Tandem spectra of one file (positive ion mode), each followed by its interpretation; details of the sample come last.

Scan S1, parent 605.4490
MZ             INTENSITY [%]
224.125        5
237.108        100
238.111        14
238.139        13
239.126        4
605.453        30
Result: Ranked ion formulas (unconfirmed): C35H61N2O6+ (100% of fragment height). It comes off at 10.9 min.

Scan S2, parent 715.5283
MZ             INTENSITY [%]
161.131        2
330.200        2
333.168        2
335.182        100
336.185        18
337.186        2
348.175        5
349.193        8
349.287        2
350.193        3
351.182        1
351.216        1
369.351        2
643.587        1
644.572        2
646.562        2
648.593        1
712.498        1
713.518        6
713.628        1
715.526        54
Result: Ranked ion formulas (unconfirmed): C40H75O10+ (83% of fragment height). It comes off at 10.6 min.

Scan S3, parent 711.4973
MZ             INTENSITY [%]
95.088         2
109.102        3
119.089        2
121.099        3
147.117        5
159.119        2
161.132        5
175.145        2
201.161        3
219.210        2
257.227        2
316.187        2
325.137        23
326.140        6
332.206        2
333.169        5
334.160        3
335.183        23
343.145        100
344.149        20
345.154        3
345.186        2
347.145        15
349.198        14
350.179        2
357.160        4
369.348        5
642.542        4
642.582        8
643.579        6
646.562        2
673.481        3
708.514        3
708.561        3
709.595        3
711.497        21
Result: Ranked ion formulas (unconfirmed): C38H72NaO10+ (75% of fragment height). It comes off at 10.8 min.

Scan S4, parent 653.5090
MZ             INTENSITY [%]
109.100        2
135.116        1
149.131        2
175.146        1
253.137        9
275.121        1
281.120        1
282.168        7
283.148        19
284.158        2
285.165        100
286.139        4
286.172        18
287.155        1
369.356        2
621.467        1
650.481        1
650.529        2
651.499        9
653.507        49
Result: Ranked ion formulas (unconfirmed): C37H69N2O7+ (90% of fragment height). It comes off at 10.9 min.

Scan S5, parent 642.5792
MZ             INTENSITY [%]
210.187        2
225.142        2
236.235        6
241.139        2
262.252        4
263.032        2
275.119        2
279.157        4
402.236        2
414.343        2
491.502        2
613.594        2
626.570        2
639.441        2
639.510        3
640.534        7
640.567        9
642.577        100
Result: Tentative composition C42H76NO3+. This scan alone may not settle the call. It comes off at 10.7 min.

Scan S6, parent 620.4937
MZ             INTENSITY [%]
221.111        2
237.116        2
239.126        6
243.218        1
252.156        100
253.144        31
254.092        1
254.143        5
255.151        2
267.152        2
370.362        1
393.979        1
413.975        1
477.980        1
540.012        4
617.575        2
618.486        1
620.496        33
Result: Ranked ion formulas (unconfirmed): C34H71NO6P+ (75% of fragment height). It comes off at 11.2 min.

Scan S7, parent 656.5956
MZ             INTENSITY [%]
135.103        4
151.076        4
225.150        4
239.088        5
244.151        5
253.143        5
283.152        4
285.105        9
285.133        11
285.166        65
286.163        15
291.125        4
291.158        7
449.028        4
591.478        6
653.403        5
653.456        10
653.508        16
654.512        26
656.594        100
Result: Tentative composition C41H79NNaO3+. This ion alone may not settle the call. It comes off at 11.0 min.

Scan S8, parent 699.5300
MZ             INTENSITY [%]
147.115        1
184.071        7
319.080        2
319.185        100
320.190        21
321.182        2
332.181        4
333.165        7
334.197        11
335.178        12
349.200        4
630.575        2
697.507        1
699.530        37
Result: Tentative composition C45H72NaO4+. This ion alone may not settle the call. (p = 0.71). It comes off at 11.4 min.
Peak formulas, by exact mass: 319.185: C17H28NaO4+ | 699.530: C45H72NaO4+ precursor

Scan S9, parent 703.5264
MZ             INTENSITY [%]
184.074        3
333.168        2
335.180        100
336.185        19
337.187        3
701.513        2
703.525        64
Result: Ranked ion formulas (unconfirmed): C39H76O8P+ (100% of fragment height). It comes off at 11.0 min.

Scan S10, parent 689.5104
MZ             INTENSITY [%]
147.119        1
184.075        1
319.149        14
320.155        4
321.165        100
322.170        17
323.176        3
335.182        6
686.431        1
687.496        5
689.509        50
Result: Ranked ion formulas (unconfirmed): C45H69O5+ (89% of fragment height). It comes off at 10.8 min.

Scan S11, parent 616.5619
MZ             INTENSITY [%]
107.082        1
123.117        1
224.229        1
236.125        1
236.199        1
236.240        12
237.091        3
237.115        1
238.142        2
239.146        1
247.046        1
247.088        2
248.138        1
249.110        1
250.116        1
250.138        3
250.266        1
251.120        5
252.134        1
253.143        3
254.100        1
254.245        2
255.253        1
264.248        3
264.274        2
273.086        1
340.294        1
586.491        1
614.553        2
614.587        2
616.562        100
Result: Tentative composition C40H74NO3+. It comes off at 10.6 min.

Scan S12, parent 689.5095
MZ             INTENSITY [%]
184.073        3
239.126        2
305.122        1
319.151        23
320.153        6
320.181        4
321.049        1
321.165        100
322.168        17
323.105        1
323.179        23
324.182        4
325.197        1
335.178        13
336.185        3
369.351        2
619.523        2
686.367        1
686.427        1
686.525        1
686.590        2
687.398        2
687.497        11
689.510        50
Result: Ranked ion formulas (unconfirmed): C38H74O8P+ (86% of fragment height). It comes off at 10.8 min.

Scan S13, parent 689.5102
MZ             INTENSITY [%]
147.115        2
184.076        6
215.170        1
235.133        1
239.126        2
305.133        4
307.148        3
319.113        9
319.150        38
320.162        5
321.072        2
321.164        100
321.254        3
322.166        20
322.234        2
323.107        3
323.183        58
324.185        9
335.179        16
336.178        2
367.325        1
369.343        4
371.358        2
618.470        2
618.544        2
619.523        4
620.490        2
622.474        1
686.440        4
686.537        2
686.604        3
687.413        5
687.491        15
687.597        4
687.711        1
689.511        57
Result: Ranked ion formulas (unconfirmed): C37H73N2O7S+ (88% of fragment height). It comes off at 10.9 min.

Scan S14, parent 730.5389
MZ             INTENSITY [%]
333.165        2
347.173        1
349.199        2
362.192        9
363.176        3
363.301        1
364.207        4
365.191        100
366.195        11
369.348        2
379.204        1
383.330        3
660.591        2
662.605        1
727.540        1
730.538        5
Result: Ranked ion formulas (unconfirmed): C40H77NO8P+ (88% of fragment height). It comes off at 11.0 min.

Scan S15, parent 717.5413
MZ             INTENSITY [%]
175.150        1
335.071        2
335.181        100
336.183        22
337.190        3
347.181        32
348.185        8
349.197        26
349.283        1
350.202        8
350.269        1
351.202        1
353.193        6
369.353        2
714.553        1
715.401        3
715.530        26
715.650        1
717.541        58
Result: Tentative composition C45H74NaO5+. This scan alone may not settle the call. (p = 0.69). It comes off at 11.4 min.
Possible structures for C45H74O5 [M+Na]+ (probability): CCCCCC(O)C=CC1C(O)CC(O)C1CC=CCC(=O)OC1CCC2(C)C(=CCC3C2CCC2(C)C(C(C)CCCC(C)C)CCC32)C1 (0.29) | not listed (0.71)

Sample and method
Source given for the study: animalia
Mass spectrometer: maXis
Preparation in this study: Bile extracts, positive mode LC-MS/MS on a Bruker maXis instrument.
Method: positive mode LC-MS/MS, maXis
Material: intestine
Project: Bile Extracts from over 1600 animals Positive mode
Keywords: Bile Acids, Animals, Bile Salts
